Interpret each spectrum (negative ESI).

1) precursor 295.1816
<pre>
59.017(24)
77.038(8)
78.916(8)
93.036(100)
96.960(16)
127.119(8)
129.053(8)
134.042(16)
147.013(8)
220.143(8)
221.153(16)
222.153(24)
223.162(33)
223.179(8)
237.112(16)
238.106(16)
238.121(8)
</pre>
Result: Best ion formula, uncertain: C17H25O4-. The selected precursor is its M+2 isotope peak. The spectrum may be mixed. Observed at 1.0 min.

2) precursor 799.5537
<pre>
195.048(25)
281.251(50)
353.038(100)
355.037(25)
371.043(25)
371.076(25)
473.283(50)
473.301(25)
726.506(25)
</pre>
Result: Best ion formula, uncertain: C44H80O10P-. This scan alone may not settle the call. The spectrum may be mixed. Observed at 1.0 min.

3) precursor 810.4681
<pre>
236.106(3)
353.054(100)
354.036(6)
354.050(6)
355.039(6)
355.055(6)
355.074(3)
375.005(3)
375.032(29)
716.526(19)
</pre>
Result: Tentatively Telithromycin, CCC1OC(=O)C(C)C(=O)C(C)C(OC2OC(C)CC(N(C)C)C2O)C(C)(OC)CC(C)C(=O)C(C)C2N(CCCCn3cnc(-c4cccnc4)c3)C(=O)OC12C (C43H65N5O10, [M-H]-). Observed at 1.0 min.
Possible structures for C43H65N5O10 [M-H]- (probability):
  Telithromycin, CCC1OC(=O)C(C)C(=O)C(C)C(OC2OC(C)CC(N(C)C)C2O)C(C)(OC)CC(C)C(=O)C(C)C2N(CCCCn3cnc(-c4cccnc4)c3)C(=O)OC12C (62%)
  something else (38%)

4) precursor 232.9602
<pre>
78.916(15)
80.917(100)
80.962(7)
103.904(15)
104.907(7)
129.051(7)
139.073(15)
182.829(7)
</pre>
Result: Likely inorganic or metal-containing ion. This scan alone may not settle the call. The spectrum may be mixed. Observed at 1.0 min.

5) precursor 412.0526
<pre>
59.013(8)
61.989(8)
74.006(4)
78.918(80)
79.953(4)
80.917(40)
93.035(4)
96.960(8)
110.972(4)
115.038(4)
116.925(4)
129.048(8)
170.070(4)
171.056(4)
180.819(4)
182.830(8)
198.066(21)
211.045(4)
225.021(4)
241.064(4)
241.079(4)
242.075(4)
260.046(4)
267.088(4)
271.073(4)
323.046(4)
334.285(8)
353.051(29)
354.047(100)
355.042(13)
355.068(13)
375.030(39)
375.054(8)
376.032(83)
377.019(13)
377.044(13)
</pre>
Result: Precursor loses 2 H2O to 376.032. Fragments with one fitting formula: 59.013 C2H3O2-. No formula scored well. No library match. Observed at 1.0 min.

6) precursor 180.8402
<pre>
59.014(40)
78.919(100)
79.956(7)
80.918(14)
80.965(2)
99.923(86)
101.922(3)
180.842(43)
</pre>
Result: Likely inorganic or metal-containing ion. This scan alone may not settle the call. Observed at 1.0 min.

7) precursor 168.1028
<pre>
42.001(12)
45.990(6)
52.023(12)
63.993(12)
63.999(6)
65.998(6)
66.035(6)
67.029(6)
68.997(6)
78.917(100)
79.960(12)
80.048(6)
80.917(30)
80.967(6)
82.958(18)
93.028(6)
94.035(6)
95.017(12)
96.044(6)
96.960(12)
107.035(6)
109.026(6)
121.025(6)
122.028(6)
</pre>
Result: Fragments with one fitting formula: 66.035 C4H4N-. No formula scored well. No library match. Observed at 1.1 min.

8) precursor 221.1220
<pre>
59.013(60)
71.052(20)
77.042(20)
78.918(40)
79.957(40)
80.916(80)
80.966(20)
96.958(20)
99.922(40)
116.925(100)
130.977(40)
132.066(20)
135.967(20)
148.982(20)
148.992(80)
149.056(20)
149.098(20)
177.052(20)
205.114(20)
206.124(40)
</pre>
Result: Fragments with one fitting formula: 59.013 C2H3O2-. No formula scored well. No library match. The spectrum may be mixed. Observed at 1.1 min.

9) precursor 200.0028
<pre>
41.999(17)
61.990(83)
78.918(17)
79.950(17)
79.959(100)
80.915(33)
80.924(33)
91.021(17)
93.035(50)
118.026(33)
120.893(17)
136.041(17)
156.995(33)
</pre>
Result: Best ion formula, uncertain: C7H6NO4S-. Observed at 1.1 min.

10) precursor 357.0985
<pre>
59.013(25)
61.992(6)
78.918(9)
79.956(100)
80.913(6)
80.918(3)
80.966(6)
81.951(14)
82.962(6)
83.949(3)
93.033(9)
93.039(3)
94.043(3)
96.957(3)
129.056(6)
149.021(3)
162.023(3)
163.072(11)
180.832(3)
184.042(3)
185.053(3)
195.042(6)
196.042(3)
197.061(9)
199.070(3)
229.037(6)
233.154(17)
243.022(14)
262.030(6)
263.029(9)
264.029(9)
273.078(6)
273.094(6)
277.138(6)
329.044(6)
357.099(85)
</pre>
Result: Best ion formula, uncertain: C19H17O7-. The spectrum may be mixed. Observed at 1.2 min.

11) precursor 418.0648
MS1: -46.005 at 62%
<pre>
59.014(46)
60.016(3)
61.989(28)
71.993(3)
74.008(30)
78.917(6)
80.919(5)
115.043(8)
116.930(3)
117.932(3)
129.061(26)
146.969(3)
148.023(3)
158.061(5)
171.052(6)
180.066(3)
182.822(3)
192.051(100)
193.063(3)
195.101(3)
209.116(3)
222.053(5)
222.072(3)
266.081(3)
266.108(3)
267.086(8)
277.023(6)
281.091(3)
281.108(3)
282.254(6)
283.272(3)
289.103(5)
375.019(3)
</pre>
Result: Fragments with one fitting formula: 59.014 C2H3O2-. Candidate ion formulas, none certain: C12H20NO13S-, score 0.33. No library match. Observed at 1.3 min.

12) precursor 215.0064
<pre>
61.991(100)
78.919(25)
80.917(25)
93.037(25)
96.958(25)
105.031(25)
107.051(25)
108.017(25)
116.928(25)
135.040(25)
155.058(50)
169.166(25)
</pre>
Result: No formula scored well. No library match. The spectrum may be mixed. Observed at 1.4 min.

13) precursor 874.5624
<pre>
89.017(3)
115.012(3)
115.040(100) (C5H7O3-)
116.922(3)
129.056(17) (C6H9O3-)
241.007(3)
327.219(3)
327.234(8) (C22H31O2-)
353.043(13)
722.512(3)
730.534(5)
730.553(3)
744.550(13)
745.539(5)
770.573(5)
773.036(3)
790.037(3)
790.492(3)
790.515(5) (C48H73NO6P- (loss of CH8O4))
790.539(15) (C45H77NO8P- (loss of C4H4O2))
800.510(5)
800.566(13)
800.618(3)
801.544(5)
864.350(3)
864.433(5)
864.549(3)
874.555(14) (C49H81NO10P- (precursor))
</pre>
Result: Best ion formula, uncertain: C49H81NO10P-. Observed at 1.5 min.

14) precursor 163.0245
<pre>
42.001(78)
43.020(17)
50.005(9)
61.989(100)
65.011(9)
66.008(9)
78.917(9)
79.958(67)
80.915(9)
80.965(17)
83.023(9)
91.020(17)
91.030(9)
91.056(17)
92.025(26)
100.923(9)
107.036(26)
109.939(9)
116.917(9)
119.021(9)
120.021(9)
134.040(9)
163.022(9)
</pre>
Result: Fragments with one fitting formula: 91.056 C7H7-, 43.020 C2H3O-. No formula scored well. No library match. The spectrum may be mixed. Observed at 1.6 min.

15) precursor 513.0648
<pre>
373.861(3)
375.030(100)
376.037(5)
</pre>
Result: Candidate ion formulas, none certain: C20H21N2O10S2-, score 0.16; C15H23N4O10P2S-, score 0.14. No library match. Observed at 1.6 min.

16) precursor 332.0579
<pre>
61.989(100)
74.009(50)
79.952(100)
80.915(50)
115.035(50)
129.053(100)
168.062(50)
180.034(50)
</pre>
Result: Best ion formula, uncertain: C11H15ClN5O3S-. This ion alone may not settle the call. Some main peaks are unassigned, so the spectrum may be mixed. Observed at 1.6 min.

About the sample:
Source: Homo sapiens
Acquired on: ABI Sciex 6600 TripleTOF
Strain: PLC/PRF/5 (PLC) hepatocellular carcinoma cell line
Material: Cultured cells
Genotype: circLARP2 knockout
This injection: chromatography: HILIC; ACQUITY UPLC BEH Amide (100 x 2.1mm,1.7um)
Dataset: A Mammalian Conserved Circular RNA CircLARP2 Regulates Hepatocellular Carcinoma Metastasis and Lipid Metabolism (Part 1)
